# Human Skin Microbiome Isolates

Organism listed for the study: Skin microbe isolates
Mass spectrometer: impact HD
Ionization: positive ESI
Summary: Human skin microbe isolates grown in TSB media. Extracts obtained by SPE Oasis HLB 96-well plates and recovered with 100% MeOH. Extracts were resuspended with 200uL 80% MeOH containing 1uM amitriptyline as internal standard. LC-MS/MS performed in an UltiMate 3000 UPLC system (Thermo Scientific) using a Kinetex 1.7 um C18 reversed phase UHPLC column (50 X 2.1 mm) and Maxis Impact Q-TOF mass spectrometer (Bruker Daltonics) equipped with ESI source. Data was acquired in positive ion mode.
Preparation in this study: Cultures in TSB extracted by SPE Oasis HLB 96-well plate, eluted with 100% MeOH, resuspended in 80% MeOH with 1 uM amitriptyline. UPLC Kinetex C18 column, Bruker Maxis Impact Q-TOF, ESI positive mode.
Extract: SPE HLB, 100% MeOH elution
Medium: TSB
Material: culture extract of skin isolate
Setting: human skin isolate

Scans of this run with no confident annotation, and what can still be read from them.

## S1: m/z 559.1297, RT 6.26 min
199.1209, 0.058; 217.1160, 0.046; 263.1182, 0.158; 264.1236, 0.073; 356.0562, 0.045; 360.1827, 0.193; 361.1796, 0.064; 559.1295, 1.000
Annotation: Tentative composition C26H25ClN6NaO3S+. A better scan would help confirm this.
Fragment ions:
199.1209 C11H16N2Na+
360.1827 C21H22N5O+ loss of C5H3ClNNaO2S
559.1295 C26H25ClN6NaO3S+ precursor
Chance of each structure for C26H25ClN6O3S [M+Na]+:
N#CCCN(C1CCCC1)S(=O)(=O)c1ccc(Nc2ncc3c(n2)-c2ccc(Cl)cc2NC(=O)C3)cc1: 8%
[C-]#[N+]CCN(C1CCCC1)S(=O)(=O)c1ccc(Nc2ncc3c(n2)-c2ccc(Cl)cc2NC(=O)C3)cc1: 3%
something else: 89%

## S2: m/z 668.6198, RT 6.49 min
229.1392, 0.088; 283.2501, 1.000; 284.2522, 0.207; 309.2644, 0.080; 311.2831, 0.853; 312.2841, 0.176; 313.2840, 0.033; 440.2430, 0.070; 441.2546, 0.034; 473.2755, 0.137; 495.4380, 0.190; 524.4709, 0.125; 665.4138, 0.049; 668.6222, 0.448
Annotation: Tentative composition C41H82NO5+. A better scan would help confirm this.

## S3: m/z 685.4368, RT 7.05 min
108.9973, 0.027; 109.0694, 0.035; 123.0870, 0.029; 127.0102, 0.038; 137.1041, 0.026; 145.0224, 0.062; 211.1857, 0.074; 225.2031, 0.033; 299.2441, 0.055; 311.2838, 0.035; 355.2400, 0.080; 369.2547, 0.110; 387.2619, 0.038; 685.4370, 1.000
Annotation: Tentative composition C37H67O7P2+. A better scan would help confirm this.

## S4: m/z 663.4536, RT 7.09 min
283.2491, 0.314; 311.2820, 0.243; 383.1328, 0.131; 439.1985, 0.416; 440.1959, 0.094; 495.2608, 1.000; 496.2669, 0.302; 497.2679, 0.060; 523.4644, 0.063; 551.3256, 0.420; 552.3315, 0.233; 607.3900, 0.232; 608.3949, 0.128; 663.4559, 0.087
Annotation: The ion is C42H64O4P+. A better scan would help confirm this. Some main peaks are unassigned, so the spectrum may be mixed.

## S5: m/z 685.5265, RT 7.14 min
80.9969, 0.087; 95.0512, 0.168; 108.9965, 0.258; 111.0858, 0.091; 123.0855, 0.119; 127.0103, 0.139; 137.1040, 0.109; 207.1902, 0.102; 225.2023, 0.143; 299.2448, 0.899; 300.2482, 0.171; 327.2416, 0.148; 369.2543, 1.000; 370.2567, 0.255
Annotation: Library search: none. No confident formula.

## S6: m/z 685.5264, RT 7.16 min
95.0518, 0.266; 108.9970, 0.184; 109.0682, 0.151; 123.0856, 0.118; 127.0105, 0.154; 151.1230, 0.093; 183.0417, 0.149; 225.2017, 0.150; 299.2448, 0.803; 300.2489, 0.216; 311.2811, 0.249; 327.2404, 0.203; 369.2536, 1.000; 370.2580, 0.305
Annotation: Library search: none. No confident formula. Fragments with one fitting formula: 151.1230 C9H15N2+.

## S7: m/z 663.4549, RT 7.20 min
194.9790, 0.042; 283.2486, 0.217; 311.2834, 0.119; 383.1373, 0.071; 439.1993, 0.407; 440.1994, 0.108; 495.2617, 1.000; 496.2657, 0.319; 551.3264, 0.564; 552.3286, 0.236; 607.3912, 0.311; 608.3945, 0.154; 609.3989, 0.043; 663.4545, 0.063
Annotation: The ion is C42H64O4P+. A better scan would help confirm this.

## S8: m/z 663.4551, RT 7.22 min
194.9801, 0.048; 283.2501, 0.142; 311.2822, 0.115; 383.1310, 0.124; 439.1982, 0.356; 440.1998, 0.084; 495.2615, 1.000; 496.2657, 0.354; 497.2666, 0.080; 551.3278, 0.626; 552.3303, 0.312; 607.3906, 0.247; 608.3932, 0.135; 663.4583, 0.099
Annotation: The ion is C42H64O4P+. A better scan would help confirm this.

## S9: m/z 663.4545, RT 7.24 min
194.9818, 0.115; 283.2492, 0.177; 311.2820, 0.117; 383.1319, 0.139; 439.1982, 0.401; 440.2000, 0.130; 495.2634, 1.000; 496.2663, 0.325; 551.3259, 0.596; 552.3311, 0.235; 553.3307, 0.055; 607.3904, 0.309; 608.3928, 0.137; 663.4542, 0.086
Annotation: The ion is C42H64O4P+. A better scan would help confirm this.

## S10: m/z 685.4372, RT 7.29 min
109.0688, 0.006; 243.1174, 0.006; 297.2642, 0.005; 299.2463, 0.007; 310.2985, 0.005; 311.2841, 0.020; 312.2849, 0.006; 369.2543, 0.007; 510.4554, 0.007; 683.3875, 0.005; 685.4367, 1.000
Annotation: Tentative composition C37H67O7P2+. A better scan would help confirm this.

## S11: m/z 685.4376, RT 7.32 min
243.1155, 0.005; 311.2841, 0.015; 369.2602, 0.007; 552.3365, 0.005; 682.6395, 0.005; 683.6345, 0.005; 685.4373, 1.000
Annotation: Tentative composition C37H67O7P2+. A better scan would help confirm this.

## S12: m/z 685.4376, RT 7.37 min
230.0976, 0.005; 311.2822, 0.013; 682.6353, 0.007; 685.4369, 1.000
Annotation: Tentative composition C37H67O7P2+. A better scan would help confirm this.

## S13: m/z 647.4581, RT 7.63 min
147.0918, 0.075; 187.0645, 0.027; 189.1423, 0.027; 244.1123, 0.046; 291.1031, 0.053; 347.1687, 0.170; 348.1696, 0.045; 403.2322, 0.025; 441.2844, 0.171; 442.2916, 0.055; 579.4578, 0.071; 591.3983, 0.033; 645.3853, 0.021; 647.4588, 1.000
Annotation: Tentative composition C42H64O3P+. A better scan would help confirm this.

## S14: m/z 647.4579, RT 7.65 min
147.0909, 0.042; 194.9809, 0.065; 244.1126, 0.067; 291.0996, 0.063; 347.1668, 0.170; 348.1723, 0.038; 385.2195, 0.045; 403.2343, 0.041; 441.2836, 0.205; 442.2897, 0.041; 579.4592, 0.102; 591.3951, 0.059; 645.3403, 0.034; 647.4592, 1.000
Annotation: Tentative composition C42H64O3P+. A better scan would help confirm this.

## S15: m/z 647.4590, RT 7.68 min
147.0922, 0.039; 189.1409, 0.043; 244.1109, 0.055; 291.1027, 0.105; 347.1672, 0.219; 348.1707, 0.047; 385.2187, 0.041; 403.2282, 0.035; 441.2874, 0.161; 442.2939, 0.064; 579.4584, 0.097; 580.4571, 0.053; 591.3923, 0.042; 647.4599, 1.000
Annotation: The ion is C42H64O3P+. A better scan would help confirm this.
